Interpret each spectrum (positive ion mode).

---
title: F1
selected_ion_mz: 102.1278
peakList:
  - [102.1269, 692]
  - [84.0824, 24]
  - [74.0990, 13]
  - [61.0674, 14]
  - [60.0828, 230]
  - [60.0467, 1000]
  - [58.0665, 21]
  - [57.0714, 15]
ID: Best ion formula, uncertain: C6H16N+. It comes off at 330 s.

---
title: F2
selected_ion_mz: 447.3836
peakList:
  - [430.3844, 14]
  - [429.3704, 1000, "C29H49O2+ loss of H2O"]
  - [414.3507, 12]
  - [411.3665, 37]
  - [405.3612, 37]
  - [401.3479, 34]
  - [387.3642, 25]
  - [307.1885, 41]
  - [289.1811, 67]
  - [247.1655, 12]
  - [219.1347, 16]
  - [205.1214, 21]
  - [205.1071, 13]
  - [191.1036, 17]
  - [187.1108, 13]
  - [177.0867, 35]
  - [175.1108, 11]
  - [167.0338, 15]
  - [166.0908, 19]
  - [165.0915, 149, "C10H13O2+"]
  - [163.1135, 24]
  - [149.0950, 18]
  - [149.0222, 169]
  - [141.1629, 47, "C10H21+"]
  - [139.0730, 26]
  - [85.1016, 43, "C6H13+"]
  - [71.0853, 42, "C5H11+"]
  - [57.0713, 20]
ID: [M+H]+ of C29H50O3; a weak lead is Tocopherylquinone, CC1=C(C)C(=O)C(CCC(C)(O)CCCC(C)CCCC(C)CCCC(C)C)=C(C)C1=O or something close to it. Estimated probability 0.57. It comes off at 333 s.
Candidates for C29H50O3 [M+H]+, with the chance of each: Tocopherylquinone, CC1=C(C)C(=O)C(CCC(C)(O)CCCC(C)CCCC(C)CCCC(C)C)=C(C)C1=O 0.57; Cc1c(O)c(C)c2c(c1CO)OC(C)(CCCC(C)CCCC(C)CCCC(C)C)CC2 0.08; Cc1c(C)c2c(c(C)c1O)CCC(C)(CCCC(C)CCCC(C)CCCC(C)(C)O)O2 0.07; 13-hydroxy-alpha-tocopherol, Cc1c(C)c2c(c(C)c1O)CCC(C)(CCCC(C)CCCC(C)CCCC(C)CO)O2 0.03; other 0.25

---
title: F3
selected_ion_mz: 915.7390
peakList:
  - [915.7349, 376, "C58H100NaO6+ (precursor)"]
  - [898.5627, 12]
  - [855.4860, 18]
  - [828.5700, 15]
  - [826.5335, 14]
  - [785.5881, 24]
  - [638.5212, 38]
  - [469.3637, 1000, "C29H50NaO3+"]
  - [467.8729, 14]
  - [452.3928, 11]
ID: Best ion formula, uncertain: C58H100NaO6+. Estimated probability 0.88. It comes off at 335 s.

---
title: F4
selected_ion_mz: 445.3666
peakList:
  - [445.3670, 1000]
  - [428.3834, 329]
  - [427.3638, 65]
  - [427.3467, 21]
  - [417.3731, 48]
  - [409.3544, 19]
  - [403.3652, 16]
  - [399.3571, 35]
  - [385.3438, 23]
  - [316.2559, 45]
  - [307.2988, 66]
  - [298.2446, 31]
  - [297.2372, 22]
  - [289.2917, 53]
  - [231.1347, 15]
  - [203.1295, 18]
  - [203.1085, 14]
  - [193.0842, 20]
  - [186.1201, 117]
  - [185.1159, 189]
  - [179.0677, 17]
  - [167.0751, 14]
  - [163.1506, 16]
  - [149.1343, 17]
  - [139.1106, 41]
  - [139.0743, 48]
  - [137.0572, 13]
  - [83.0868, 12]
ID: Best ion formula, uncertain: C29H49O3+. A better scan would help confirm this. It comes off at 336 s.

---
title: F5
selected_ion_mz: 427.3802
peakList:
  - [427.3766, 1000, "C26H51O4+ (precursor)"]
  - [410.4179, 216]
  - [410.3016, 85]
  - [383.1879, 115]
  - [383.1644, 16]
  - [341.1375, 54]
  - [315.2378, 45]
  - [297.2394, 159]
  - [269.2139, 41]
  - [203.1274, 72, "C10H19O4+"]
  - [185.1177, 734, "C10H17O3+"]
  - [149.0922, 51]
  - [149.0310, 10]
  - [149.0185, 82]
  - [139.1108, 182, "C9H15O+"]
  - [121.1000, 118, "C9H13+"]
  - [113.1332, 9]
  - [105.0259, 72]
  - [88.1106, 31]
  - [71.0864, 42]
  - [69.0699, 21]
  - [59.0613, 82]
ID: Best ion formula, uncertain: C26H51O4+. A better scan would help confirm this. Estimated probability 0.83. It comes off at 338 s.
Candidates for C26H50O4 [M+H]+, with the chance of each: Dioctyl sebacate, CCCCCCCCOC(=O)CCCCCCCCC(=O)OCCCCCCCC 0.10; bis (2ethylhexyl) sebacate, CCCCC(CC)COC(=O)CCCCCCCCC(=O)OCC(CC)CCCC 0.07; bis(2-ethylhexyl) 2-ethyloctanedioate, CCCCC(CC)COC(=O)CCCCCC(CC)C(=O)OCC(CC)CCCC 0.04; other 0.79

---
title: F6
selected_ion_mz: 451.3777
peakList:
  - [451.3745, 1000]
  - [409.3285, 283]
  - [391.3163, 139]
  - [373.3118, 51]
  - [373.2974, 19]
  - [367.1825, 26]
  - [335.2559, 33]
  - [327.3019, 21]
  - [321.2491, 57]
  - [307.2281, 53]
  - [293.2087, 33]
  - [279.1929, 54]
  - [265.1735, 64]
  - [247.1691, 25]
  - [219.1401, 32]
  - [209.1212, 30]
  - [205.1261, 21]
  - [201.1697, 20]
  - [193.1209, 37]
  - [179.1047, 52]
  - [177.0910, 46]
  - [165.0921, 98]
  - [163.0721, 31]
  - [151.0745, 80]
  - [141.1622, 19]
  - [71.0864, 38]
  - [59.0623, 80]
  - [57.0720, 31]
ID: Neutral losses: C3H6 to 409.3285. No formula scored well. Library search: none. It comes off at 339 s.

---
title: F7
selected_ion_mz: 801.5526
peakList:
  - [801.5509, 682, "C48H73N4O6+ (precursor)"]
  - [798.9907, 43]
  - [784.5254, 500, "C48H70N3O6+ loss of NH3"]
  - [728.4641, 141, "C44H62N3O6+ loss of C4H11N"]
  - [672.3974, 38]
  - [616.3365, 29]
  - [566.3565, 34]
  - [560.2717, 22]
  - [220.1437, 54, "C12H18N3O+"]
  - [220.0278, 22]
  - [219.9259, 17]
  - [219.7914, 11]
  - [219.1736, 1000, "C15H23O+"]
  - [203.1422, 70, "C14H19O+"]
  - [163.1110, 13]
ID: [M+NH4]+ of C48H69N3O6; best candidate, uncertain: Irganox 3114, CC(C)(C)c1cc(Cn2c(=O)n(Cc3cc(C(C)(C)C)c(O)c(C(C)(C)C)c3)c(=O)n(Cc3cc(C(C)(C)C)c(O)c(C(C)(C)C)c3)c2=O)cc(C(C)(C)C)c1O. Likely class: Benzene and substituted derivatives. Estimated probability 0.66. It comes off at 340 s.
Candidates for C48H69N3O6 [M+NH4]+, with the chance of each: Irganox 3114, CC(C)(C)c1cc(Cn2c(=O)n(Cc3cc(C(C)(C)C)c(O)c(C(C)(C)C)c3)c(=O)n(Cc3cc(C(C)(C)C)c(O)c(C(C)(C)C)c3)c2=O)cc(C(C)(C)C)c1O 0.66; other 0.34

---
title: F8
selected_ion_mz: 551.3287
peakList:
  - [551.3269, 1000, "C34H48O4P+ (precursor)"]
  - [495.2652, 521, "C30H40O4P+ loss of C4H8"]
  - [439.2028, 804, "C26H32O4P+"]
  - [383.1411, 309, "C22H24O4P+"]
  - [327.0789, 132, "C18H16O4P+"]
ID: [M+H]+ of C34H47O4P; best candidate, uncertain: bis(2,4-ditert-butylphenyl) phenyl phosphate, CC(C)(C)c1ccc(OP(=O)(Oc2ccccc2)Oc2ccc(C(C)(C)C)cc2C(C)(C)C)c(C(C)(C)C)c1. Estimated probability 0.55. It comes off at 341 s.
Candidates for C34H47O4P [M+H]+, with the chance of each: bis(2,4-ditert-butylphenyl) phenyl phosphate, CC(C)(C)c1ccc(OP(=O)(Oc2ccccc2)Oc2ccc(C(C)(C)C)cc2C(C)(C)C)c(C(C)(C)C)c1 0.55; other 0.45

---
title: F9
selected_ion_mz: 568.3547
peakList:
  - [568.3510, 189, "C34H51NO4P+ (precursor)"]
  - [551.3276, 1000, "C34H48O4P+ loss of NH3"]
  - [495.2660, 401, "C30H40O4P+ loss of C4H11N"]
  - [439.2037, 465, "C26H32O4P+"]
  - [383.1396, 144, "C22H24O4P+"]
  - [327.0779, 57, "C18H16O4P+"]
ID: C34H51NO4P+; most likely C34H47O4P as [M+NH4]+. No structure assigned. Estimated probability 0.90. It comes off at 341 s.
Candidates for C34H47O4P [M+NH4]+, with the chance of each: bis(2,4-ditert-butylphenyl) phenyl phosphate, CC(C)(C)c1ccc(OP(=O)(Oc2ccccc2)Oc2ccc(C(C)(C)C)cc2C(C)(C)C)c(C(C)(C)C)c1 0.22; CC(C)(C)c1ccc(OP(=O)(Oc2ccc(C(C)(C)C)cc2)Oc2ccc(C(C)(C)C)cc2C(C)(C)C)cc1 (in silico) 0.12; other 0.66

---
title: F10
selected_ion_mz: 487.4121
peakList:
  - [487.4143, 1000, "C32H55O3+ (precursor)"]
  - [470.3965, 47]
  - [445.3663, 130, "C29H49O3+ loss of C3H6"]
  - [429.3745, 58]
  - [429.3527, 11]
  - [427.3571, 451, "C29H47O2+ loss of C3H8O"]
  - [417.3719, 17]
  - [415.3560, 16]
  - [401.3254, 12]
  - [399.3257, 54, "C27H43O2+ loss of C5H12O"]
  - [354.3138, 20]
  - [263.1664, 45]
  - [245.1543, 35, "C16H21O2+"]
  - [231.1386, 38, "C15H19O2+"]
  - [219.1330, 13]
  - [217.1228, 42, "C14H17O2+"]
  - [205.1231, 51]
  - [203.1054, 216, "C13H15O2+"]
  - [193.1253, 15]
  - [191.1066, 54, "C12H15O2+"]
  - [189.1279, 14]
  - [189.0878, 23]
  - [188.0814, 13]
  - [179.0691, 50, "C10H11O3+"]
  - [177.0903, 55, "C11H13O2+"]
  - [175.0714, 27]
  - [165.0903, 300, "C10H13O2+"]
  - [151.0750, 57, "C9H11O2+"]
ID: Best ion formula, uncertain: C32H55O3+. Estimated probability 0.80. It comes off at 351 s.
Candidates for C32H54O3 [M+H]+, with the chance of each: C=CCOCc1c(O)c(C)c(C)c2c1CCC(C)(CCCC(C)CCCC(C)CCCC(C)C)O2 0.21; Cc1c(C)c2c(c(C)c1OCC1CO1)CCC(C)(CCCC(C)CCCC(C)CCCC(C)C)O2 0.19; Cc1c(C)c2c(c(C)c1O)CC(CC1CO1)C(C)(CCCC(C)CCCC(C)CCCC(C)C)O2 0.08; Cc1c(C)c2c(c(C)c1O)CC(OC1CC1)C(C)(CCCC(C)CCCC(C)CCCC(C)C)O2 0.06; other 0.46

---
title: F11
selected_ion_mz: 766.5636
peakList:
  - [764.1046, 22]
  - [749.5120, 18]
  - [748.5452, 16]
  - [727.5642, 67]
  - [726.5613, 627]
  - [725.5589, 1000]
  - [708.5786, 21]
  - [707.4660, 50]
  - [705.5793, 44]
  - [704.5786, 514]
  - [703.5765, 644]
  - [667.4857, 147, "C35H72O9P+ loss of C5H9NO"]
  - [666.4790, 241]
  - [646.4884, 84]
  - [645.4855, 119, "C36H70O7P+"]
  - [625.5182, 385]
  - [583.4636, 30]
  - [543.4972, 52]
  - [542.4923, 108]
  - [526.3287, 17]
  - [185.0755, 54]
  - [184.0726, 548, "C5H15NO4P+"]
  - [146.9800, 17]
ID: Best ion formula, uncertain: C40H81NO10P+. A better scan would help confirm this. Estimated probability 0.80. It comes off at 352 s.

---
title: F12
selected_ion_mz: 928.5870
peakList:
  - [928.5862, 433, "C49H87NO13P+ (precursor)"]
  - [911.5644, 195, "C49H84O13P+ loss of NH3"]
  - [651.5339, 1000]
ID: A weak lead: PI 40:6, C49H83O13P, [M+NH4]+. Estimated probability 0.58. It comes off at 360 s.

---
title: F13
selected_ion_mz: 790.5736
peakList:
  - [790.5715, 1000, "C46H81NO7P+ (precursor)"]
  - [788.0463, 8]
  - [649.5187, 168]
  - [550.3282, 9, "C30H49NO6P+"]
  - [184.0728, 175, "C5H15NO4P+"]
ID: Probably PC O-38:7, C46H80NO7P, as [M+H]+. Estimated probability 0.86. It comes off at 388 s.

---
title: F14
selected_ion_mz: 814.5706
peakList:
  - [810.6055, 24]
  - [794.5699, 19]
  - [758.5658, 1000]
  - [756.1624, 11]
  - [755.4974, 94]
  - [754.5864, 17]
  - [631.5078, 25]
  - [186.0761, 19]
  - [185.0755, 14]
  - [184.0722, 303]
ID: Best ion formula, uncertain: C46H82NNaO7P+. Another ion of the same compound would help confirm this. It comes off at 394 s.

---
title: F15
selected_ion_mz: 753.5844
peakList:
  - [753.5865, 1000, "C41H83N2NaO6P+ (precursor)"]
  - [694.5142, 225, "C38H74NNaO6P+ loss of C3H9N"]
  - [612.5514, 6]
  - [584.5148, 6]
  - [581.5591, 6]
  - [580.5424, 12]
  - [570.5209, 111]
  - [478.3228, 10]
  - [387.2713, 7]
ID: C41H83N2NaO6P+; most likely C41H83N2O6P as [M+Na]+. No structure assigned. Estimated probability 0.86. It comes off at 396 s.

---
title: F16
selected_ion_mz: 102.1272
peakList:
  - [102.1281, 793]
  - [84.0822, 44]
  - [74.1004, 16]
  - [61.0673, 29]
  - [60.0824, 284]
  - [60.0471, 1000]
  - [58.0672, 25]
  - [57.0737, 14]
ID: Best ion formula, uncertain: C6H16N+. It comes off at 398 s.

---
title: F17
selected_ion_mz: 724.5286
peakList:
  - [724.5265, 1000, "C41H75NO7P+ (precursor)"]
  - [722.2162, 12]
  - [706.5170, 36, "C41H73NO6P+ loss of H2O"]
  - [583.5077, 244, "C39H67O3+"]
  - [484.2819, 64, "C25H43NO6P+"]
  - [438.2974, 19]
  - [420.2872, 7]
  - [364.2610, 396]
  - [361.2737, 632, "C23H37O3+"]
  - [330.2785, 10]
  - [287.2370, 7]
  - [279.2675, 32, "C19H35O+"]
  - [269.2253, 26, "C20H29+"]
  - [266.2836, 29, "C18H36N+"]
  - [203.1788, 30, "C15H23+"]
  - [171.1157, 7]
  - [133.1004, 8]
  - [131.0843, 7]
  - [121.1009, 6]
  - [119.0855, 9]
ID: A weak lead: PE O-36:5, C41H74NO7P, [M+H]+. Estimated probability 0.59. It comes off at 404 s.

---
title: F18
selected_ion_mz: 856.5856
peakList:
  - [856.5829, 1000, "C48H84NNaO8P+ (precursor)"]
  - [853.8461, 7]
  - [797.5095, 164, "C45H75NaO8P+ loss of C3H9N"]
  - [673.5162, 127]
  - [651.5318, 14]
ID: C48H84NNaO8P+; most likely C48H84NO8P as [M+Na]+. No structure assigned. Estimated probability 0.88. It comes off at 408 s.

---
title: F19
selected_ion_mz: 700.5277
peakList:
  - [700.5283, 1000, "C39H75NO7P+ (precursor)"]
  - [698.2814, 8]
  - [683.4708, 6]
  - [682.5350, 17]
  - [682.5018, 11]
  - [559.5087, 133, "C37H67O3+"]
  - [541.4952, 6]
  - [537.4747, 17]
  - [460.2820, 35, "C23H43NO6P+"]
  - [438.3033, 11]
  - [364.2620, 174]
  - [339.2788, 5]
  - [337.2738, 403, "C21H37O3+"]
  - [313.2720, 10]
  - [306.2771, 6]
  - [279.2704, 23]
  - [266.2816, 18]
  - [263.2365, 11]
  - [161.1318, 5]
  - [135.1165, 6]
ID: A weak lead: PE O-34:3, C39H74NO7P, [M+H]+. Estimated probability 0.57. It comes off at 408 s.

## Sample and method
Organism: Mus musculus
Study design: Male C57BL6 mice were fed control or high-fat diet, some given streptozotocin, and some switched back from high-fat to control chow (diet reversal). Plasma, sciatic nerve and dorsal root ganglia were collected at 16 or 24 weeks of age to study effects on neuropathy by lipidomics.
Sample: treatment: high-fat diet; material: plasma; strain: C57BL/6; time: 16 weeks of age
Study: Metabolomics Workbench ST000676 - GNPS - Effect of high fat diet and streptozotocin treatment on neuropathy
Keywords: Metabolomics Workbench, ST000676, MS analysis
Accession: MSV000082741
